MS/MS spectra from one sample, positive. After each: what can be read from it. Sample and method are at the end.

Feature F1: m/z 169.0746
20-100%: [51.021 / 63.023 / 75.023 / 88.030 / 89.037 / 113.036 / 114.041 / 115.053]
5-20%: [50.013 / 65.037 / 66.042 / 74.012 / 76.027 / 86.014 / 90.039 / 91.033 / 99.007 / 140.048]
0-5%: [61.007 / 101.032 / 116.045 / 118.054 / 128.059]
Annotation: Fragments: 115.053 C9H7+, 89.037 C7H5+, 63.023 C5H3+. [M+H]+ of C11H8N2; best candidate, uncertain: Norharman, c1ccc2c(c1)[nH]c1cnccc12. Estimated probability 0.52. Retention 63 s.
Candidates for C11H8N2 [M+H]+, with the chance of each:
  52% Norharman, c1ccc2c(c1)[nH]c1cnccc12
  4% C1=Cc2c[nH]c3cccc(c23)C=N1
  44% other

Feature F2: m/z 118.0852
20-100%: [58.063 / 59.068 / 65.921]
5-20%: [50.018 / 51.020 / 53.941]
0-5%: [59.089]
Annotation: Best ion formula, uncertain: C5H12NO2+. Some main peaks are unassigned, so the spectrum may be mixed. Retention 63 s.

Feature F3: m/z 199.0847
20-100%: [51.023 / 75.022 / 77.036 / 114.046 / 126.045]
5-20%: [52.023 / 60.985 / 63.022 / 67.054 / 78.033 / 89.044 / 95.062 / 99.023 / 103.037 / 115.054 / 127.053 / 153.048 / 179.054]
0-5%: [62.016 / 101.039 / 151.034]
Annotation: C12H11N2O+; most likely C12H10N2O as [M+H]+. No structure assigned. A better scan would help confirm this. Estimated probability 0.93. Retention 63 s.

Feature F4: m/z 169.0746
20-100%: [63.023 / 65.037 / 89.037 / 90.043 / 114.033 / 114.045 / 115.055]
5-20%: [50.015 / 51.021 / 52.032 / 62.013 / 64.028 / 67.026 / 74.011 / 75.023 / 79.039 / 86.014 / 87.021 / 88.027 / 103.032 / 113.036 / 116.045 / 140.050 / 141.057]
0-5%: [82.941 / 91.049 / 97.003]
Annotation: [M+H]+ of C11H8N2; best candidate, uncertain: Norharman, c1ccc2c(c1)[nH]c1cnccc12. Estimated probability 0.52. Retention 64 s.
Candidates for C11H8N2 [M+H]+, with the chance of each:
  52% Norharman, c1ccc2c(c1)[nH]c1cnccc12
  4% C1=Cc2c[nH]c3cccc(c23)C=N1
  44% other

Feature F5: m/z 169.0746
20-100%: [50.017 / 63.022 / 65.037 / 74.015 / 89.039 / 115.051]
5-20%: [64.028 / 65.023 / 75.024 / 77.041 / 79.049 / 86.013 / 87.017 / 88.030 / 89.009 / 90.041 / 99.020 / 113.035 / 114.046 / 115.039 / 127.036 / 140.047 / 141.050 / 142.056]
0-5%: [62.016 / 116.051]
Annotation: [M+H]+ of C11H8N2; a weak lead is Norharman, c1ccc2c(c1)[nH]c1cnccc12 or something close to it. A better scan would help confirm this. Estimated probability 0.62. Retention 64 s.

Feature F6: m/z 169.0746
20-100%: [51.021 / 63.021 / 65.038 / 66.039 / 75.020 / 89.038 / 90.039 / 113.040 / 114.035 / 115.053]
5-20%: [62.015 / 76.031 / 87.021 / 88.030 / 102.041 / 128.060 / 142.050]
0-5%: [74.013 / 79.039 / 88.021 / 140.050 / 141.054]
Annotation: Assigned ions: 113.040 C9H5+, 89.038 C7H5+, 65.038 C5H5+, 63.021 C5H3+. [M+H]+ of C11H8N2; best candidate, uncertain: Norharman, c1ccc2c(c1)[nH]c1cnccc12. Estimated probability 0.51. Retention 65 s.
Candidates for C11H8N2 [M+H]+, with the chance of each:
  51% Norharman, c1ccc2c(c1)[nH]c1cnccc12
  4% C1=Cc2c[nH]c3cccc(c23)C=N1
  45% other

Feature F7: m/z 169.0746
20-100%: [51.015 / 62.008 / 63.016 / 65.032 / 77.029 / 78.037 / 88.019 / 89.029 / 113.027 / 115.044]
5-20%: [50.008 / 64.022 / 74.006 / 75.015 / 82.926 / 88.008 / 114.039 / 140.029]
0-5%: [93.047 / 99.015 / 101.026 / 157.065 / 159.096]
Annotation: Composition C11H9N2+; not identified further. A better scan would help confirm this. Some main peaks are unassigned, so the spectrum may be mixed. Retention 66 s.

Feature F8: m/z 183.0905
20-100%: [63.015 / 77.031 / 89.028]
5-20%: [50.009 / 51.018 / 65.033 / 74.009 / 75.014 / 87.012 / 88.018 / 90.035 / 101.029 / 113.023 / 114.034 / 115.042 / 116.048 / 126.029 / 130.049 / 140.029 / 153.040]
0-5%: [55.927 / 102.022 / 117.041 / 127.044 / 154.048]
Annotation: Best ion formula, uncertain: C12H11N2+. A better scan would help confirm this. Some main peaks are unassigned, so the spectrum may be mixed. Retention 67 s.

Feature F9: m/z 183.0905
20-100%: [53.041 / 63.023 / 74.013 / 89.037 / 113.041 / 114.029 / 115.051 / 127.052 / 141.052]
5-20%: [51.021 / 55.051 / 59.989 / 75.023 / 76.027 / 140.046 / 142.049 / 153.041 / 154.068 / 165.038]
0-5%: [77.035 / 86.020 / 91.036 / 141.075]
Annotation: Assigned ions: 89.037 C7H5+, 63.023 C5H3+, 51.021 C4H3+. Best ion formula, uncertain: C12H11N2+. Some main peaks are unassigned, so the spectrum may be mixed. Retention 68 s.

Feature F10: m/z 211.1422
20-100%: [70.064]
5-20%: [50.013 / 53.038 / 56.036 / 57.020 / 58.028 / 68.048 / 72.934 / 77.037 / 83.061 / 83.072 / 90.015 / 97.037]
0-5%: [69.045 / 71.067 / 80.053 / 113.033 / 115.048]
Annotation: [M+H]+ of C11H18N2O2; a weak lead is Cyclo(proline-leucine), CC(C)CC1NC(=O)C2CCCN2C1=O or something close to it. Class: Carboxylic acids and derivatives. A better scan would help confirm this. Estimated probability 0.53. Retention 69 s.
Candidates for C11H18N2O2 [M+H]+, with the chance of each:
  53% Cyclo(proline-leucine), CC(C)CC1NC(=O)C2CCCN2C1=O
  47% other

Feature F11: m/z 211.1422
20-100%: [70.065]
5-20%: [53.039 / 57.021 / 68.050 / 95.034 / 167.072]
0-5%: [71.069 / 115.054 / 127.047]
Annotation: Assigned ions: 70.065 C4H8N+, 68.050 C4H6N+, 53.039 C4H5+. [M+H]+ of C11H18N2O2; a weak lead is Cyclo(proline-leucine), CC(C)CC1NC(=O)C2CCCN2C1=O or something close to it. Class: Carboxylic acids and derivatives. Estimated probability 0.57. Retention 70 s.
Candidates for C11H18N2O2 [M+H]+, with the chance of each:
  57% Cyclo(proline-leucine), CC(C)CC1NC(=O)C2CCCN2C1=O
  43% other

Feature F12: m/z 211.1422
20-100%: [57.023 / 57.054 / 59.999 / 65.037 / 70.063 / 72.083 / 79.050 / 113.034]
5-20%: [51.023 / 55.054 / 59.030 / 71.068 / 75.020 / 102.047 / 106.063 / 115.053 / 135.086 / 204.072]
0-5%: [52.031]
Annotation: Best ion formula, uncertain: C11H19N2O2+. A better scan would help confirm this. Some main peaks are unassigned, so the spectrum may be mixed. Retention 70 s.

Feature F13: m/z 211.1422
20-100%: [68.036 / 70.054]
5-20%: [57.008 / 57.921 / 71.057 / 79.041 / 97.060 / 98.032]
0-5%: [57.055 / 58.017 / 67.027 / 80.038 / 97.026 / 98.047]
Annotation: Best ion formula, uncertain: C11H19N2O2+. A better scan would help confirm this. Estimated probability 0.74. Retention 71 s.

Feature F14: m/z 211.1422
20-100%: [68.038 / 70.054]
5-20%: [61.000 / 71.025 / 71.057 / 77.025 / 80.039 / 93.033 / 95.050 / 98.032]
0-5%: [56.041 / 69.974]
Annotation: Best ion formula, uncertain: C11H19N2O2+. A better scan would help confirm this. Estimated probability 0.73. Retention 72 s.

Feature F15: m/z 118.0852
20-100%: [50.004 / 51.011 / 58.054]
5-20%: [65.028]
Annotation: Composition C5H12NO2+; not identified further. A better scan would help confirm this. Retention 72 s.

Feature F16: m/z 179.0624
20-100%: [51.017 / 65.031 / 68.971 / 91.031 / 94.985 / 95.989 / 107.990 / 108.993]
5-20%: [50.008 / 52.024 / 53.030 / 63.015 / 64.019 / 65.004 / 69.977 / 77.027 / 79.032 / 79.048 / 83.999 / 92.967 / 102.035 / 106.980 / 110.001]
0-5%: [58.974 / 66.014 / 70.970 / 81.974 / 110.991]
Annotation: Composition C9H11N2S+; not identified further. A better scan would help confirm this. Some main peaks are unassigned, so the spectrum may be mixed. Retention 73 s.

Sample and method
Species: Antarctic bacteria
MS platform: Agilent QTOF
Sample metadata: medium: ES
Study: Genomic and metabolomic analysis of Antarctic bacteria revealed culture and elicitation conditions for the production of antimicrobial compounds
Keywords: Metabolome, Antarctic, Bacteria
MassIVE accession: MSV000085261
